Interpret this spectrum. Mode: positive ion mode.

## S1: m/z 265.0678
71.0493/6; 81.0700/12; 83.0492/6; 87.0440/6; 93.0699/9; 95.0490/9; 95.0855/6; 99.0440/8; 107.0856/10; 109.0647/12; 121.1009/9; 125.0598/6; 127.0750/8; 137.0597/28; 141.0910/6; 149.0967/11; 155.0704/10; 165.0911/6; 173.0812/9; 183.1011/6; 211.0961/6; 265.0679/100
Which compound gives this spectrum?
Likely formula C11H14O6 ([M+Na]+, ion C11H14NaO6+). Observed at 1.1 min.
Peak formulas, by exact mass: 265.0679 C11H14NaO6+ precursor | 173.0812 C8H13O4+ | 155.0704 C8H11O3+ | 141.0910 C8H13O2+ | 137.0597 C8H9O2+ | 127.0750 C7H11O2+ | 125.0598 C7H9O2+ | 109.0647 C7H9O+ | 107.0856 C8H11+ | 99.0440 C5H7O2+ | 95.0855 C7H11+ | 95.0490 C6H7O+ | 93.0699 C7H9+ | 87.0440 C4H7O2+ | 83.0492 C5H7O+ | 81.0700 C6H9+ | 71.0493 C4H7O+

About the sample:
Source: Homo sapiens
Acquired on: Q Exactive
Time: day 1
Extract: ethanol-water (9:1)
Method: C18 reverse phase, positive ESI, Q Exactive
Material: oral cavity swab
